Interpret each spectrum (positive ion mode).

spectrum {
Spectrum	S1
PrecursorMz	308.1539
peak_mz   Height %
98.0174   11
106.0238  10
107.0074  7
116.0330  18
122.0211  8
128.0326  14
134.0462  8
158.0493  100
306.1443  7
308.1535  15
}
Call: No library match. Formula: undetermined. By mass alone: 134.0462 C5H4N5+. Elutes at 117 s.

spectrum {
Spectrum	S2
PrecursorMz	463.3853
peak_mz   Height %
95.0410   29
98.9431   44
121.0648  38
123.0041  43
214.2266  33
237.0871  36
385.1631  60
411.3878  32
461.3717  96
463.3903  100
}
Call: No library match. Formula: undetermined. By mass alone: 121.0648 C8H9O+. Elutes at 337 s.

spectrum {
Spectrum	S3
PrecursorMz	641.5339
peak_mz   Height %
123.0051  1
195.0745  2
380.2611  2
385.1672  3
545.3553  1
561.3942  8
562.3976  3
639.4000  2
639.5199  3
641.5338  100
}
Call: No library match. Formula: undetermined. Elutes at 333 s.

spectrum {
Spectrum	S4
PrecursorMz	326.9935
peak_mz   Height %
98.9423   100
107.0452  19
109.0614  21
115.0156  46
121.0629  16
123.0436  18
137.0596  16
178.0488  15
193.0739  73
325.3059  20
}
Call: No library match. Formula: undetermined. Elutes at 191 s.

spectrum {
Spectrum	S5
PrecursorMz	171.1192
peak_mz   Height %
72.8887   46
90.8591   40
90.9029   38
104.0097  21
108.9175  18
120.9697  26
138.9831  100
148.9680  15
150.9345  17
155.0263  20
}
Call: Likely inorganic or metal-containing ion. Confidence 0.80. Elutes at 593 s.

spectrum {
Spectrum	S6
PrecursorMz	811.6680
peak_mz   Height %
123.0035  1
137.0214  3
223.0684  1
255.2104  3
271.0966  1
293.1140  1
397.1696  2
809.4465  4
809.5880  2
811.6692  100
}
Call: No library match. Formula: undetermined. Elutes at 353 s.

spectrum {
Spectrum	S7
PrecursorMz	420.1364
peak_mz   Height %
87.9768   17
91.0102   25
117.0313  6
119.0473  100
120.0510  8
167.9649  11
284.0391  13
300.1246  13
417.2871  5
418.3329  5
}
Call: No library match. Formula: undetermined. Elutes at 233 s.

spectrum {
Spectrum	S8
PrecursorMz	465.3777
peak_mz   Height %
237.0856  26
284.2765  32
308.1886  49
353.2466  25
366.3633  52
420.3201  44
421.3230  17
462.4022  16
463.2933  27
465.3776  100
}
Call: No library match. Formula: undetermined. Mass differences fit C2H7N to 420.3201. Elutes at 284 s.

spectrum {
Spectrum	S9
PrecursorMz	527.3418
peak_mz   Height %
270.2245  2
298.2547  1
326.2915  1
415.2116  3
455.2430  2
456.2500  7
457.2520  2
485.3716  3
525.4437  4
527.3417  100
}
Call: Best ion formula, uncertain: C30H47N4O2S+. This spectrum alone may not be enough to confirm it. Elutes at 334 s.

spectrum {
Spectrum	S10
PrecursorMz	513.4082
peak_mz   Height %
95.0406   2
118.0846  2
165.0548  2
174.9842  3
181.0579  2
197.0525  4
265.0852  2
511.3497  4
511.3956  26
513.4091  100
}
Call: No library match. Formula: undetermined. Elutes at 279 s.

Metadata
Sample origin: Pseudo-nitzschia multistriata
Instrument: impact HD
Preparation in this study: Cells dried and extracted with methanol; supernatants extracted by C18 solid phase extraction and eluted with methanol. UPLC Kinetex C18 column, Bruker Maxis Impact Q-TOF, ESI positive mode.
Sample metadata: extract: methanol; C18 solid phase extraction; material: culture supernatant (exometabolome)
Data set: Pseudo-nitzschia multistriata
Keywords: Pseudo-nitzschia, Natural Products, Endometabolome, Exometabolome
